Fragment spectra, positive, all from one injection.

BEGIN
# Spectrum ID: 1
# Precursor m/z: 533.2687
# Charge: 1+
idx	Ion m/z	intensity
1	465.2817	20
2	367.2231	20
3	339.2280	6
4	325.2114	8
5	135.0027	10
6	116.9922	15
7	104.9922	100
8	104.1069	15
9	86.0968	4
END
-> By mass alone: 104.1069 C5H14NO+. Tentative formulas, best first: C27H42N4O3PS+ (93% of fragment height). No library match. Observed at 6.7 min.

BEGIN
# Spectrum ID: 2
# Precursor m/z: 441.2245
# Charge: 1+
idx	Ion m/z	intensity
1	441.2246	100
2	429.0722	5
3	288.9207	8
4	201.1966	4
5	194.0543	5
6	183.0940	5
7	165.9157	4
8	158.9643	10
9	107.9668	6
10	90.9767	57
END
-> Ion formula probably C24H34NaO6+. A better scan would help confirm this. Observed at 6.7 min.

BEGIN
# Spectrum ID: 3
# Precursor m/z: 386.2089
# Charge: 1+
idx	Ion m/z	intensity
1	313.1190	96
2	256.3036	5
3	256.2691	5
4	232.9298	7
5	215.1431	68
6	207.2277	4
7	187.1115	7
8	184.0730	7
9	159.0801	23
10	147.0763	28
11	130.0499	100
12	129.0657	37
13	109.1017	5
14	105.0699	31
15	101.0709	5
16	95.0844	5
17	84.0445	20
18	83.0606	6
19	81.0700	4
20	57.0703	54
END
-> By mass alone: 147.0763 C5H11N2O3+, 130.0499 C5H8NO3+, 129.0657 C5H9N2O2+, 105.0699 C8H9+, 84.0445 C4H6NO+, 83.0606 C4H7N2+, 57.0703 C4H9+. No formula scored well. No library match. Observed at 6.7 min.

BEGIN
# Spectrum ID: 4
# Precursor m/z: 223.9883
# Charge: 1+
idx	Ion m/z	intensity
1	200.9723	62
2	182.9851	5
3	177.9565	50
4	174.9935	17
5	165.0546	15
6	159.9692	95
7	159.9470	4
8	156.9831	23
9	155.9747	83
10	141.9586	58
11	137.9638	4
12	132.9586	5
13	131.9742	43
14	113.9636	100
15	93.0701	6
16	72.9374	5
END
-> Likely inorganic or metal-containing ion. Observed at 6.7 min.

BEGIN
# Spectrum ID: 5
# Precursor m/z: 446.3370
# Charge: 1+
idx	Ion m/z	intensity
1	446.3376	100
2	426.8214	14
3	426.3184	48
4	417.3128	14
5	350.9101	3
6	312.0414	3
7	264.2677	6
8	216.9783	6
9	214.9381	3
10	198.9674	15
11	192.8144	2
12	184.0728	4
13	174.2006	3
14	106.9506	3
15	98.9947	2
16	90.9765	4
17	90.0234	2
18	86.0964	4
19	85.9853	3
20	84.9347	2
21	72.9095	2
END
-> Ion formula probably C26H44N3O3+. A better scan would help confirm this. Observed at 6.7 min.

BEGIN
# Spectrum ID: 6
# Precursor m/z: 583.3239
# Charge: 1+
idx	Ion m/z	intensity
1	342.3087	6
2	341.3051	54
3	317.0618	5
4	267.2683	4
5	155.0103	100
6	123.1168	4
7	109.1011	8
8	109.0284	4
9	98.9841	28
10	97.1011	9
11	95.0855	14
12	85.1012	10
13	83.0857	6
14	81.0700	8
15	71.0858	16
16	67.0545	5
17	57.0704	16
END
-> Peaks explained: 341.3051 C21H41O3+, 155.0103 C3H8O5P+. Likely the lipid LPI 18:0 (C27H53O12P, [M+H-H2O]+). Observed at 6.7 min.

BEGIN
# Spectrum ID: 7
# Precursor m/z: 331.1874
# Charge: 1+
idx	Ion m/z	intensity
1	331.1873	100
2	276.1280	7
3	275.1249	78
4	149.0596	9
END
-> Neutral losses: C4H8 to 275.1249. Ion formula probably C18H28NaO4+. A better scan would help confirm this. Observed at 6.7 min.

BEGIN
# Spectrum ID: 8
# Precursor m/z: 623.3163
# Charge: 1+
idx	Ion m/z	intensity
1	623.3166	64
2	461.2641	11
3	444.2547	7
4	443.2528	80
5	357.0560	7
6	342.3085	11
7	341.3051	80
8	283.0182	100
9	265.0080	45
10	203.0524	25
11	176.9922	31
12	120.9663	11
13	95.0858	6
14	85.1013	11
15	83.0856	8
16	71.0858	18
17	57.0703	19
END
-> Neutral losses: C6H10O5 to 461.2641, C6H12O6 to 443.2528. Likely the lipid LPI 18:0 (C27H53O12P, [M+Na]+). Observed at 6.7 min.

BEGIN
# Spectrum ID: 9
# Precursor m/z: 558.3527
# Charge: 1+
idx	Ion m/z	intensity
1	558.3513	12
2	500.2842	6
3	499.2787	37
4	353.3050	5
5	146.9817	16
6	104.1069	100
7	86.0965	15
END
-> Neutral losses: C3H9N to 499.2787. A weak lead: LPC 19:1, C27H54NO7P, [M+Na]+. Observed at 6.7 min.

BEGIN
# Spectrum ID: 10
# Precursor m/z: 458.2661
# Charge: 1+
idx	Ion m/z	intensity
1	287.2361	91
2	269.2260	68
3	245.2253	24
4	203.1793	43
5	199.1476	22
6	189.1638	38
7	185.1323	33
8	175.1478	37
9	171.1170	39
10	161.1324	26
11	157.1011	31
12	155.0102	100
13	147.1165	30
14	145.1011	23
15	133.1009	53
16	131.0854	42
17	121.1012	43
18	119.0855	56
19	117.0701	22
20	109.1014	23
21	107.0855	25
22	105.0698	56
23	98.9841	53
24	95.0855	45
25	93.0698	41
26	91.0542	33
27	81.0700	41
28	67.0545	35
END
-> Ion formula probably C25H36N3O5+. The call may need more than this one scan. Observed at 6.7 min.

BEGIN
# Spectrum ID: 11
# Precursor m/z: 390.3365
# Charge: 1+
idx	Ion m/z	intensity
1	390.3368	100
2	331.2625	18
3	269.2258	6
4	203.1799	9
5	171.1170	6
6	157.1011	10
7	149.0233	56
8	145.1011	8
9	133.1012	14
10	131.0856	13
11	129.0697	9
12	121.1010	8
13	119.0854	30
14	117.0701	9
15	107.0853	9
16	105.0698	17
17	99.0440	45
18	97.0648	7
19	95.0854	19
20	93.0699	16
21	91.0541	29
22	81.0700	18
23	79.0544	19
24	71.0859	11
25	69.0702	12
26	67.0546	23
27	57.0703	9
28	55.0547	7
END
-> Neutral losses: C3H9N to 331.2625. Ion formula probably C25H44NO2+. Observed at 6.7 min.

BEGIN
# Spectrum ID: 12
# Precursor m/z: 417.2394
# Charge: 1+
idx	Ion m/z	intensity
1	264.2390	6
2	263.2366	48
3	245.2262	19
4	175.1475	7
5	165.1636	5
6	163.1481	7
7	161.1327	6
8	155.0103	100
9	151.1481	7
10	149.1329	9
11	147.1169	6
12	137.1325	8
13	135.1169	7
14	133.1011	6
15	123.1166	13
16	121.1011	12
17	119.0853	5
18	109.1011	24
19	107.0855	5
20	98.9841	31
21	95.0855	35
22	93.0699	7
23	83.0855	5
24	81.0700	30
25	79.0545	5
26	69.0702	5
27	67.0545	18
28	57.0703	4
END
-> Ion formula probably C21H38O6P+. Observed at 6.8 min.
Candidates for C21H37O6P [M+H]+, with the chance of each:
- CPA(18:2(9Z,12Z)/0:0), CCCCCC=CCC=CCCCCCCCC(=O)OCC1COP(=O)(O)O1 0.43
- none of these 0.57

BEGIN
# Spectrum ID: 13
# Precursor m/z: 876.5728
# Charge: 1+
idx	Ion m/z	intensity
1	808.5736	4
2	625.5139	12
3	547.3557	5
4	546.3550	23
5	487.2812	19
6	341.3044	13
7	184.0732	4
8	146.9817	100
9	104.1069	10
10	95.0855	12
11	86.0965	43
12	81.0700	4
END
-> By mass alone: 104.1069 C5H14NO+, 95.0855 C7H11+, 86.0965 C5H12N+. No formula scored well. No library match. Observed at 6.8 min.

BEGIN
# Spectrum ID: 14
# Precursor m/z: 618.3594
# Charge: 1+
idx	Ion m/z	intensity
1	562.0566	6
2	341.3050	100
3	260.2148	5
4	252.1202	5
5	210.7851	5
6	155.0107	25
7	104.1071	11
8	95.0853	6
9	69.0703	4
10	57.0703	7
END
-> A weak lead: LPI 18:0, C27H53O12P, [M+NH4]+. Observed at 6.8 min.

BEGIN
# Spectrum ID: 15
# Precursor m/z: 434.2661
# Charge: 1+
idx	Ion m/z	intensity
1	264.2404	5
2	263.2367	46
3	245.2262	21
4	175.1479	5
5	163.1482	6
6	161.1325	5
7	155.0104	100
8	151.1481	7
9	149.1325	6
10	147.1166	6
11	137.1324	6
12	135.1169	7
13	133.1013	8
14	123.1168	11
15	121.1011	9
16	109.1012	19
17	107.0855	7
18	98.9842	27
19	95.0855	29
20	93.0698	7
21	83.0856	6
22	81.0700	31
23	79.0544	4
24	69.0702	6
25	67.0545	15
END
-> Ion formula probably C21H41NO6P+. Observed at 6.8 min.
Candidates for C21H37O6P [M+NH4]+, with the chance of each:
- CPA(18:2(9Z,12Z)/0:0), CCCCCC=CCC=CCCCCCCCC(=O)OCC1COP(=O)(O)O1 0.44
- none of these 0.56
